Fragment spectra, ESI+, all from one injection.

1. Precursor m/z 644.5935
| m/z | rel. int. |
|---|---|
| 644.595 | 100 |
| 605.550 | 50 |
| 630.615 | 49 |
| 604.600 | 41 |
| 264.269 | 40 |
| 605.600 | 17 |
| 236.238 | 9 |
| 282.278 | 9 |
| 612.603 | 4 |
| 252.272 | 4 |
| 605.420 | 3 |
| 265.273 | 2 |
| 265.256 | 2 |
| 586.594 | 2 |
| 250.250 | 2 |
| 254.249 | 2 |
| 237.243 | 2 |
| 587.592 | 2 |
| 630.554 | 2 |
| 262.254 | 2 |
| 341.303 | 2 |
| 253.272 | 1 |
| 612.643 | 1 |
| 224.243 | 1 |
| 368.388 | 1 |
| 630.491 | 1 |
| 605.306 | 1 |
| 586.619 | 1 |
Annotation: Tentative composition C40H79NNaO3+. RT = 8.5 min

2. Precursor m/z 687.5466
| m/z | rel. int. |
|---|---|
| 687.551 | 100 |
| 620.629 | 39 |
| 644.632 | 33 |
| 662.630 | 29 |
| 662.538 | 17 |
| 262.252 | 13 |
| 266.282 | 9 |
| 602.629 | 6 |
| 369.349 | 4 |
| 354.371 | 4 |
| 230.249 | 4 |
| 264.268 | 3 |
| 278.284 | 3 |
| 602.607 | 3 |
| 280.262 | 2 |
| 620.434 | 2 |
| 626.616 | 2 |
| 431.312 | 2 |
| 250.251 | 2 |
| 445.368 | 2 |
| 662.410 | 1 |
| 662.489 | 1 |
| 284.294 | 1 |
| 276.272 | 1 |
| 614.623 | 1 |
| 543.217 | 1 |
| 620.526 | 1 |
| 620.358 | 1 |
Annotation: Tentative composition C41H76NaO6+. Another ion of the same compound would help confirm this. Some main peaks are unassigned, so the spectrum may be mixed. RT = 8.9 min

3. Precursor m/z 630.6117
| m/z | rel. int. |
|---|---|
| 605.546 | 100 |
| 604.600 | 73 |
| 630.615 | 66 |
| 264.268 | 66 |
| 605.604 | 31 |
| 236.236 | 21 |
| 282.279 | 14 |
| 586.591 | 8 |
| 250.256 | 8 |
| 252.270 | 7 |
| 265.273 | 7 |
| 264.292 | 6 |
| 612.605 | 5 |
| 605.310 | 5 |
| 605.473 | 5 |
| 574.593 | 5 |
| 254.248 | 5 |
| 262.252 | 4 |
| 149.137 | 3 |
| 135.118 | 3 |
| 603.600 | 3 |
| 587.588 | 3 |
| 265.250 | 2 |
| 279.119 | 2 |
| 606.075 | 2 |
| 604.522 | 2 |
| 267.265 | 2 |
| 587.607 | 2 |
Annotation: Tentative composition C42H80NO2+. This scan alone may not settle the call. Estimated probability 0.75. RT = 8.5 min.
Peak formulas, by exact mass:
m/z 630.615 C42H80NO2+ (precursor)
m/z 612.605 C42H78NO+ (H2O lost)
m/z 604.600 C40H78NO2+ (C2H2 lost)
m/z 586.591 C40H76NO+ (C2H4O lost)
m/z 574.593 C39H76NO+ (C3H4O lost)
m/z 282.279 C18H36NO+
m/z 264.268 C18H34N+
m/z 254.248 C16H32NO+
m/z 252.270 C17H34N+
m/z 236.236 C16H30N+

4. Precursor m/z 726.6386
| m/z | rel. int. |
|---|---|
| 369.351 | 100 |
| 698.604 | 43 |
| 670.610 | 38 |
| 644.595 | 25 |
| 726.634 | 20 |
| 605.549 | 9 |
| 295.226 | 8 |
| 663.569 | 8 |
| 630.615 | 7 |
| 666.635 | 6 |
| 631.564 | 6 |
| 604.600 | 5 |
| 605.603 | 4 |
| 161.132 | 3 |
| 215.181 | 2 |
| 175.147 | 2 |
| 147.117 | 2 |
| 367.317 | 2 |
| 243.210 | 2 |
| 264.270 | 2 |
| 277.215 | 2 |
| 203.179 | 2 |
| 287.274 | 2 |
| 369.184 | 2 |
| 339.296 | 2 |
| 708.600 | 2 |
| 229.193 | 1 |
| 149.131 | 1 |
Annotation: Tentative composition C47H84NO4+. Estimated probability 0.61. RT = 8.5 min.
Peak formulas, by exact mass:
m/z 726.634 C47H84NO4+ (precursor)
m/z 698.604 C45H80NO4+ (C2H4 lost)
m/z 670.610 C44H80NO3+ (C3H4O lost)
m/z 663.569 C45H75O3+ (C2H9NO lost)
m/z 644.595 C42H78NO3+ (C5H6O lost)
m/z 631.564 C41H75O4+ (C6H9N lost)
m/z 630.615 C42H80NO2+ (C5H4O2 lost)
m/z 605.549 C39H73O4+
m/z 604.600 C40H78NO2+
m/z 369.351 C27H45+
m/z 295.226 C18H31O3+

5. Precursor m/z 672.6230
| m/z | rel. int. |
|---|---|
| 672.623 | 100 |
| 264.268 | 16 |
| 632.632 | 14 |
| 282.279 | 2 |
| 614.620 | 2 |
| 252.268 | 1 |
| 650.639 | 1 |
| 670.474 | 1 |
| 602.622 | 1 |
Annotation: Likely formula C42H83NO3 ([M+Na]+, ion C42H83NNaO3+). Likely class: Sphingolipids. Estimated probability 0.96. RT = 8.9 min.
Peak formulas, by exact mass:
m/z 672.623 C42H83NNaO3+ (precursor)
m/z 282.279 C18H36NO+
m/z 264.268 C18H34N+
m/z 252.268 C17H34N+

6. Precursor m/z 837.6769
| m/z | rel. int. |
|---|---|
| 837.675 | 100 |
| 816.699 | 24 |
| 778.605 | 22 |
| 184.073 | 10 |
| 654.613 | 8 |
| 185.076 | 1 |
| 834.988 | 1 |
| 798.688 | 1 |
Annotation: The ion is C47H95N2NaO6P+. Estimated probability 0.92. RT = 8.6 min.
Peak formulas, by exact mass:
m/z 837.675 C47H95N2NaO6P+ (precursor)
m/z 778.605 C44H86NNaO6P+ (C3H9N lost)

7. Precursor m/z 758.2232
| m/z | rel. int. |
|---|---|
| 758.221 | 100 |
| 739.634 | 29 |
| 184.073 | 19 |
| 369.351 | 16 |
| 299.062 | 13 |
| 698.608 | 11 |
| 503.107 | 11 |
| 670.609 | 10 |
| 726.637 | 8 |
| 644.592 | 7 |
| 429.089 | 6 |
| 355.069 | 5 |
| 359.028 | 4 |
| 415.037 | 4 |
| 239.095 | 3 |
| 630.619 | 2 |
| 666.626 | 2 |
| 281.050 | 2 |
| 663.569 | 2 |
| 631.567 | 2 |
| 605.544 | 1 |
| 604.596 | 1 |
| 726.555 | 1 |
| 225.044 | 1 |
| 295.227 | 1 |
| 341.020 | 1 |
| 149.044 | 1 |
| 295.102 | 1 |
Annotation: Likely siloxane background ion. This scan alone may not settle the call. Estimated probability 0.92. RT = 8.6 min

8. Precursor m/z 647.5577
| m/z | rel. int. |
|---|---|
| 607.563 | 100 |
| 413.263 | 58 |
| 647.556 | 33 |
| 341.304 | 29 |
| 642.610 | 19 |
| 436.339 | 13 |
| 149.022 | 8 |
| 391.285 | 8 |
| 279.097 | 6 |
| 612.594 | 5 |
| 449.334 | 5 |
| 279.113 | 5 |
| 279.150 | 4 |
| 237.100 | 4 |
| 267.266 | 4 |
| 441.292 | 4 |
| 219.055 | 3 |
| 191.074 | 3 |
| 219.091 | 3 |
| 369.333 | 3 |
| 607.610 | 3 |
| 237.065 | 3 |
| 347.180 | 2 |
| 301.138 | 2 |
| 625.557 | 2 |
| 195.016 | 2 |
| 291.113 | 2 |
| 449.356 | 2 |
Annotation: Tentative composition C39H76NaO5+. RT = 8.9 min.
Peak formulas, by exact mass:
m/z 647.556 C39H76NaO5+ (precursor)
m/z 341.304 C21H41O3+
m/z 267.266 C18H35O+

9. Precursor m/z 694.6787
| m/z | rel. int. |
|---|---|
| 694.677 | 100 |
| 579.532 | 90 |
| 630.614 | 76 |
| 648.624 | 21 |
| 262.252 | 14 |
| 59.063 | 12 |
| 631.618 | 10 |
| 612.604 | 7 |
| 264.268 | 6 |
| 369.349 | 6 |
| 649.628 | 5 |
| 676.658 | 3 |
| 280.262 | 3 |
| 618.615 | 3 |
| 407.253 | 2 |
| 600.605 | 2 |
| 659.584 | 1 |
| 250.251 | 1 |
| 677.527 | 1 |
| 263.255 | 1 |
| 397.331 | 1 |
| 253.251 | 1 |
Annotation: Likely inorganic or metal-containing ion. Estimated probability 0.80. RT = 8.7 min

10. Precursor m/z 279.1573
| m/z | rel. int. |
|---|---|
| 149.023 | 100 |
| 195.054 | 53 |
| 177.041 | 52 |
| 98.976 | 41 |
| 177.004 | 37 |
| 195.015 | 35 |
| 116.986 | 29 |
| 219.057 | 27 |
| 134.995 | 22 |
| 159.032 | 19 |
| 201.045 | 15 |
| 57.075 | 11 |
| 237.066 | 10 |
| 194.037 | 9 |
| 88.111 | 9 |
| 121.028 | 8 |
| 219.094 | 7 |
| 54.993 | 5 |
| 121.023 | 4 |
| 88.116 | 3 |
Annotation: Likely formula C16H22O4 ([M+H]+, ion C16H23O4+). Some main peaks are unassigned, so the spectrum may be mixed. RT = 8.9 min

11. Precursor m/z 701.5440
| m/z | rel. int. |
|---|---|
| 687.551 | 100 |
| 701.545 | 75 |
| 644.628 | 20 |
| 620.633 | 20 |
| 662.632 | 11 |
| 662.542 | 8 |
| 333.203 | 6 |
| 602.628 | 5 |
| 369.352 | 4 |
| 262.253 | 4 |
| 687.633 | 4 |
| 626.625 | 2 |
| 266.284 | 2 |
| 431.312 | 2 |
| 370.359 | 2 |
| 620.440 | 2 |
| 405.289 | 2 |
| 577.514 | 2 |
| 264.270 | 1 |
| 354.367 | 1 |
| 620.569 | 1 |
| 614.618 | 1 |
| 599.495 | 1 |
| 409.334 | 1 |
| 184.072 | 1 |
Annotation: The ion is C45H74NaO4+. Another ion of the same compound would help confirm this. Some main peaks are unassigned, so the spectrum may be mixed. RT = 8.9 min

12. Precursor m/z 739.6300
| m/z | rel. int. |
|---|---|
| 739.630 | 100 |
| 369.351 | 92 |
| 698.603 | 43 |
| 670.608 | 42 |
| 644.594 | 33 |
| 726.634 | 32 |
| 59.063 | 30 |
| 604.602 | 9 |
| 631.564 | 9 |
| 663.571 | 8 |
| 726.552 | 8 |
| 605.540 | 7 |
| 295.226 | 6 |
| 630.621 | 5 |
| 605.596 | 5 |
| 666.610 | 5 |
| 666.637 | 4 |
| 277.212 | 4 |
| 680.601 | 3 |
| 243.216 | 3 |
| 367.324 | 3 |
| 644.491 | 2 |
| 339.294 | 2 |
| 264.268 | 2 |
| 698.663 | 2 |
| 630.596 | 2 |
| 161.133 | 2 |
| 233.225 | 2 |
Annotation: Tentative composition C47H83N2O4+. Another ion of the same compound would help confirm this. Estimated probability 0.54. RT = 8.5 min.
Peak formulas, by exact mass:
m/z 739.630 C47H83N2O4+ (precursor)
m/z 698.603 C45H80NO4+ (C2H3N lost)
m/z 670.608 C44H80NO3+ (C3H3NO lost)
m/z 663.571 C45H75O3+ (C2H8N2O lost)
m/z 644.594 C42H78NO3+ (C5H5NO lost)
m/z 631.564 C41H75O4+
m/z 630.621 C42H80NO2+
m/z 605.596 C39H77N2O2+
m/z 605.540 C41H69N2O+
m/z 604.602 C40H78NO2+
m/z 369.351 C27H45+
m/z 295.226 C18H31O3+
m/z 277.212 C13H29N2O4+

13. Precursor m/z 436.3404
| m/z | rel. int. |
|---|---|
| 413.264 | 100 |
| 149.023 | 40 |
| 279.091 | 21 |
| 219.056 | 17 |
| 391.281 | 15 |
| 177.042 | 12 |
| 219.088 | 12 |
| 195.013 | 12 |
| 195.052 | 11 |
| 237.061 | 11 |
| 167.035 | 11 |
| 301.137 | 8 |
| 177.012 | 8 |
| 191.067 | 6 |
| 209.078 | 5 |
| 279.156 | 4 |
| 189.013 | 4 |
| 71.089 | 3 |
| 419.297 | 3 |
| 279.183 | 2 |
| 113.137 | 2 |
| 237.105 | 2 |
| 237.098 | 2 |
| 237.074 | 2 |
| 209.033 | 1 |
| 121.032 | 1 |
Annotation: The ion is C26H46NO4+. This scan alone may not settle the call. Some main peaks are unassigned, so the spectrum may be mixed. RT = 8.9 min

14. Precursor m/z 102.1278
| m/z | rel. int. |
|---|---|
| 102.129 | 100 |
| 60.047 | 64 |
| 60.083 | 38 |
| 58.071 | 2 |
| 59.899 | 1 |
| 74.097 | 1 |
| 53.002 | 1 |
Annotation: Tentative composition C6H16N+. RT = 8.8 min

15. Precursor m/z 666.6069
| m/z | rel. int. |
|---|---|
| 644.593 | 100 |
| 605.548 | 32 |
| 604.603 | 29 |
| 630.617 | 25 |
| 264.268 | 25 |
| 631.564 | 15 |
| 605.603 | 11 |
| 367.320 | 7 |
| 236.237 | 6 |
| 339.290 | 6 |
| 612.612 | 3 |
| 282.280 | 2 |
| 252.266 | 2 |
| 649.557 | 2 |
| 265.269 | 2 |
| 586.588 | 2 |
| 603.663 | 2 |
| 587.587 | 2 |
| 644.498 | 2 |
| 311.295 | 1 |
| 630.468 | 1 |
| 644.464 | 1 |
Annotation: Likely inorganic or metal-containing ion. Estimated probability 0.80. RT = 8.5 min

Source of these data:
Study design: Human plasma lipidomics after dietary interventions: a saturated versus monounsaturated fat diet for 4 weeks, or overfeeding for 2 weeks. Runs are mostly individual plasma samples plus reference pooled samples.
Sample: run type: pooled QC
Study: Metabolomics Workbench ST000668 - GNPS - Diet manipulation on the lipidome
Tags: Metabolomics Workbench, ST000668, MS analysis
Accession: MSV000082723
